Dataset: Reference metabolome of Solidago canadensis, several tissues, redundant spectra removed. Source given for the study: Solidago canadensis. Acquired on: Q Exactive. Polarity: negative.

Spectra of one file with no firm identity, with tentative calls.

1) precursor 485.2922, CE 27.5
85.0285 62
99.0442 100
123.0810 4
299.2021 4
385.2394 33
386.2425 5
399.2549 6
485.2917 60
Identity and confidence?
Tentative formulas, best first: C30H37N4O2- 0.21. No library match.

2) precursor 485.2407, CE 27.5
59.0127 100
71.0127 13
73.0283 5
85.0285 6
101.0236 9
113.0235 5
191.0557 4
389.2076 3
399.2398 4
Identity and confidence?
Tentative formulas, best first: C25H33N4O6- 0.15. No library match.

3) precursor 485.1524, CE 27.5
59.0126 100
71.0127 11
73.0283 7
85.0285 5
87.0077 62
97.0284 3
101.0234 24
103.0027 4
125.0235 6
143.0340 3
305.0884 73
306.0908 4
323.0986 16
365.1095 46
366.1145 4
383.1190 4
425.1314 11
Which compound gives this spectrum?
Precursor loses C2H4O2 to 425.1314, C6H12O6 to 305.0884. Tentative formulas, best first: C19H25N4O11- 0.27. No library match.

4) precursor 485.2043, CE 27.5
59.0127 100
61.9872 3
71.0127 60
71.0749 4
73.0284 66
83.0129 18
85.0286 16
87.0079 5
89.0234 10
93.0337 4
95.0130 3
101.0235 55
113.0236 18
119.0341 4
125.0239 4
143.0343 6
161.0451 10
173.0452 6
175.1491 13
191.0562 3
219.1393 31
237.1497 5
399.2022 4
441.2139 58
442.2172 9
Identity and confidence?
Tentative formulas, best first: C24H29N4O7- 0.15. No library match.

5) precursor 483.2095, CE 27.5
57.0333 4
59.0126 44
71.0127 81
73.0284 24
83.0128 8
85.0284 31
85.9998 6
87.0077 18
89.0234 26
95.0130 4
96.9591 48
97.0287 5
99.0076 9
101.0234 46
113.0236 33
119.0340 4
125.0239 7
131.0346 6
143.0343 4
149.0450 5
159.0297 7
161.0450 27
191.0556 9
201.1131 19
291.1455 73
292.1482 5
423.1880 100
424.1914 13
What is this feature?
Precursor loses C2H4O2 to 423.1880. Tentative formulas, best first: C21H31N4O9- 0.14. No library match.

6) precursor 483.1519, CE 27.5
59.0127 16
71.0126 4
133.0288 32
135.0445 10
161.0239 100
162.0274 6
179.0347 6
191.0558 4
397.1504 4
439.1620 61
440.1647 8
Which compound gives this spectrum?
Precursor loses CO2 to 439.1620. Tentative formulas, best first: C23H23N4O8- 0.15. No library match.

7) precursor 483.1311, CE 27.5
71.0127 3
93.0336 21
111.0445 4
119.0495 13
137.0238 5 C7H5O3-
155.0346 5 C7H7O4-
163.0396 20 C9H7O3-
173.0452 100 C7H9O5-
174.0488 4
191.0563 4 C7H11O6-
337.0937 49 C16H17O8-
338.0972 5
Best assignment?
[M-H]- of C25H24O10; a weak lead is 3,5-di-O-p-coumaroylquinic acid, O=C(C=Cc1ccc(O)cc1)OC1CC(O)(C(=O)O)CC(OC(=O)C=Cc2ccc(O)cc2)C1O or something close to it.
Candidates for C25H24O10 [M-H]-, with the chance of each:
  4,5-di-O-p-coumaroylquinic acid, O=C(C=Cc1ccc(O)cc1)OC1CC(O)(C(=O)O)CC(O)C1OC(=O)C=Cc1ccc(O)cc1: 0.10
  3,5-di-O-p-coumaroylquinic acid, O=C(C=Cc1ccc(O)cc1)OC1CC(O)(C(=O)O)CC(OC(=O)C=Cc2ccc(O)cc2)C1O: 0.03
  other: 0.87

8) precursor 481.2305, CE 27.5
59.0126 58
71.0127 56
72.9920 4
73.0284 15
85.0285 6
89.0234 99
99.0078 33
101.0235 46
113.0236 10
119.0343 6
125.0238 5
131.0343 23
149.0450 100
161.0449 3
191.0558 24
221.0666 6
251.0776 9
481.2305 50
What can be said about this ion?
Tentative formulas, best first: C22H33N4O8- 0.13. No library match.

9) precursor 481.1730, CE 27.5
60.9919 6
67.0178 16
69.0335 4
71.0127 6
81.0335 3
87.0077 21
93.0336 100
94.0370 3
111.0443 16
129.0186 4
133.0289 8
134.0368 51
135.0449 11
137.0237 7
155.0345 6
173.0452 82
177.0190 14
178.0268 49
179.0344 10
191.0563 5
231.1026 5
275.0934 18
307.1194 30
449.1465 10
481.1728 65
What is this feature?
Precursor loses CH4O to 449.1465. Tentative formulas, best first: C24H25N4O7- 0.19. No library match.

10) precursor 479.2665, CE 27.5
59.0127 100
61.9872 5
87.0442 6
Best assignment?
Tentative formulas, best first: C27H35N4O4- 0.13. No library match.

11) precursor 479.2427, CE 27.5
59.0121 18
61.9866 5
78.9579 10
110.9844 8
113.0963 4
129.0912 5
161.0241 4 C9H5O3-
169.1227 3
171.1022 4
181.1231 5 C11H17O2-
185.0217 9 C4H10O6P-
197.1181 11 C11H17O3-
199.1339 5 C11H19O3-
211.1340 15 C12H19O3-
293.2130 13 C18H29O3-
311.2234 100 C18H31O4-
312.2269 11
479.2427 47 precursor
What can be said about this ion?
Ion C22H40O9P-, likely [M-H]- of C22H41O9P; structure open.
Candidates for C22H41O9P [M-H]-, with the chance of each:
  CCCCCC1OC1CC1OC1CCCCCCCC(=O)OCC(O)COP(=O)(O)OC (in silico): 0.15
  other: 0.85

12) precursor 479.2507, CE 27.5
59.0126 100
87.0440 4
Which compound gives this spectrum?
Best ion formula, uncertain: C22H39O11-.

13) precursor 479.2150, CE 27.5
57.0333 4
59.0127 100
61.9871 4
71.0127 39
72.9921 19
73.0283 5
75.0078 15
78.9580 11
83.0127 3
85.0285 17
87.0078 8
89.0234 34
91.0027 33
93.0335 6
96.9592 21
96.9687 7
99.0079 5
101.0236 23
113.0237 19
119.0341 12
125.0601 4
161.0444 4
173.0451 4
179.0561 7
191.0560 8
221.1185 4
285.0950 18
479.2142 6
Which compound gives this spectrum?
Ion C21H35O12-, likely [M-H]- of C21H36O12; structure open.

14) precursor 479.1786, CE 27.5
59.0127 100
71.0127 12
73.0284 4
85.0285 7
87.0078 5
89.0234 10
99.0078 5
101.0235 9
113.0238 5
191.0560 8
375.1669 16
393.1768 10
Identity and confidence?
Tentative formulas, best first: C21H27N4O9- 0.16. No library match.

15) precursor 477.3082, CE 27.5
59.0126 59
133.0288 29
135.0445 8 C8H7O2-
161.0239 100 C9H5O3-
162.0272 6
179.0347 5 C9H7O4-
343.2496 22 C19H35O5-
Identity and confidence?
Best ion formula, uncertain: C24H45O9-. The call may need more than this one scan.
